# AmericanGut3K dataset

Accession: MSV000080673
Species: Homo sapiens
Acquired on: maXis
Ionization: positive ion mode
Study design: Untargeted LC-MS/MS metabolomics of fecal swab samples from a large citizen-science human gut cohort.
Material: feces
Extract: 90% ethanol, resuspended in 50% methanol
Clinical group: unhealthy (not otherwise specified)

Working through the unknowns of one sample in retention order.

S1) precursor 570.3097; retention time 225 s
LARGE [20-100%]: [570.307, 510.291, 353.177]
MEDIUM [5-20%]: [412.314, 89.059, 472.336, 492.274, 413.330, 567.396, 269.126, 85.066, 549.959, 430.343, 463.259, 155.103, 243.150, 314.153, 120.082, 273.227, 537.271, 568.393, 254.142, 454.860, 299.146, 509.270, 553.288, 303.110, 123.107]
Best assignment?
Composition C29H48NO8S+; not identified further. A better scan would help confirm this.

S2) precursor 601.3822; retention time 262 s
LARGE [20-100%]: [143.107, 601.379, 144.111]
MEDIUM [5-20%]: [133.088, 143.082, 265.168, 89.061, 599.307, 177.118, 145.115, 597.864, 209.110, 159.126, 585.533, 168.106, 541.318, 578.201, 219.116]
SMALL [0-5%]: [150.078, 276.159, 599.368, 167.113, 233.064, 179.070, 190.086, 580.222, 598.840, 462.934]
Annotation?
Best ion formula, uncertain: C28H57O13+. A better scan would help confirm this.

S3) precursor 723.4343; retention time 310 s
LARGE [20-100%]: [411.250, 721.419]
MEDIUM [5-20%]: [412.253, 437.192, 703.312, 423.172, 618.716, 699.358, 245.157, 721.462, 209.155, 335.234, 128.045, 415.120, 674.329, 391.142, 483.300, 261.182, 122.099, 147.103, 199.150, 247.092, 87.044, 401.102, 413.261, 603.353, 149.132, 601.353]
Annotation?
Fragments with one fitting formula: 149.132 C11H17+, 87.044 C4H7O2+.

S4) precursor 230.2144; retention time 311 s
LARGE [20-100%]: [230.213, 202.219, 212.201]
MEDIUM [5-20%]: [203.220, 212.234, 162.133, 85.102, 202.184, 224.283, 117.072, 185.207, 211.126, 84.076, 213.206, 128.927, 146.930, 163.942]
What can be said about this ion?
Neutral losses: CO to 202.219, C2H4 to 202.184.

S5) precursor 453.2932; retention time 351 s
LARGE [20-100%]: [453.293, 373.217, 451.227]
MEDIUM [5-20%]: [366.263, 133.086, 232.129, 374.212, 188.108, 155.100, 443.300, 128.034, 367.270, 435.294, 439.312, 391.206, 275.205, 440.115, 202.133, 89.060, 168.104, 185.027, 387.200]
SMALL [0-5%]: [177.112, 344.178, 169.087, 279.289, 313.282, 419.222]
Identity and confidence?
Best ion formula, uncertain: C22H42N2NaO6+. This ion alone may not settle the call.

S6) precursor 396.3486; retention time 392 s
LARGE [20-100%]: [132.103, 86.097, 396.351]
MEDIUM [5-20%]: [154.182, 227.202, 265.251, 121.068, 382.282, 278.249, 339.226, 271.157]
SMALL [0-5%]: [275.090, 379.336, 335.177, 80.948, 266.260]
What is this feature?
Composition C24H46NO3+; not identified further. A better scan would help confirm this. Much of the strong signal is not assigned to this ion.

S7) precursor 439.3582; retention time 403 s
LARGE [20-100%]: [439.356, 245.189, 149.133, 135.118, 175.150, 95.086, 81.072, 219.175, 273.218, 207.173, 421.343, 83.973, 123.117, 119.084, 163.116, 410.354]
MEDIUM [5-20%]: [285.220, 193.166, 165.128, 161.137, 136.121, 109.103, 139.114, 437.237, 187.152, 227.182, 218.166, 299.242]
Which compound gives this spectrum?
Composition C30H47O2+; not identified further.

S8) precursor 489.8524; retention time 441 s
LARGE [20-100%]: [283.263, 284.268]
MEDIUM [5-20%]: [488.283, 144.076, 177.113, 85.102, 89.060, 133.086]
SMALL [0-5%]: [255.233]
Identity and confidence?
Fragments with one fitting formula: 144.076 C5H10N3O2+, 89.060 C4H9O2+, 85.102 C6H13+.

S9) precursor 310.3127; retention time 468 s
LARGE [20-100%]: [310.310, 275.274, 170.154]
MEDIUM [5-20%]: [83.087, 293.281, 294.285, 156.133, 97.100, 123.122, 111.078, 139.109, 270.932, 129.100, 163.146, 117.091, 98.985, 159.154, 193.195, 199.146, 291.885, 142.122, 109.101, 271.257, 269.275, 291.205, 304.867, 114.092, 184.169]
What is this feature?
Neutral losses: H2O + NH3 to 275.274. Fragments with one fitting formula: 170.154 C10H20NO+, 114.092 C6H12NO+, 109.101 C8H13+, 97.100 C7H13+.

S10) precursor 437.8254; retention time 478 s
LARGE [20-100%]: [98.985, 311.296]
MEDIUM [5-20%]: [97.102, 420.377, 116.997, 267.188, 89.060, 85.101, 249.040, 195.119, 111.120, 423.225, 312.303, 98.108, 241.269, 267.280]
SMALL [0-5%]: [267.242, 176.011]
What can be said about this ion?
Fragments with one fitting formula: 97.102 C7H13+, 89.060 C4H9O2+, 85.101 C6H13+.

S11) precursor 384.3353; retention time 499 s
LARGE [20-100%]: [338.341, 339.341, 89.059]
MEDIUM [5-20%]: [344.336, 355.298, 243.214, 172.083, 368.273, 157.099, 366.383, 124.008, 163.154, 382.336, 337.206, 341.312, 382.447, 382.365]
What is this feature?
Fragments with one fitting formula: 163.154 C6H19N4O+, 89.059 C4H9O2+. Commonly read as 89.059 (polyethylene glycol unit), though other structures fit.

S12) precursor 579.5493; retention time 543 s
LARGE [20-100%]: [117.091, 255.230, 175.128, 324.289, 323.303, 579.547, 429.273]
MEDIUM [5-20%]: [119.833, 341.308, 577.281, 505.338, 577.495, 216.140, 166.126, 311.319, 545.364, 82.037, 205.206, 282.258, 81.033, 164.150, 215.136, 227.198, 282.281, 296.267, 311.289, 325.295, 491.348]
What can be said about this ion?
Best ion formula, uncertain: C36H71N2O3+. A better scan would help confirm this.

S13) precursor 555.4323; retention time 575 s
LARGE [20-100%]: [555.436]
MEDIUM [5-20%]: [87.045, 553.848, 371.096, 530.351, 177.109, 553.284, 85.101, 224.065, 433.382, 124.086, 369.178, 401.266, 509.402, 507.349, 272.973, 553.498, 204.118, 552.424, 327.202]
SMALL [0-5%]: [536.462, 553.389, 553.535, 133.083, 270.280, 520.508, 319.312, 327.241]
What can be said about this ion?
Fragments with one fitting formula: 124.086 C6H10N3+, 85.101 C6H13+.

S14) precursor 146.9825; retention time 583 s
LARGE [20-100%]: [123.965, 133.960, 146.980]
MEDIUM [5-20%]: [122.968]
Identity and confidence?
Reads as inorganic or metal-containing ion.
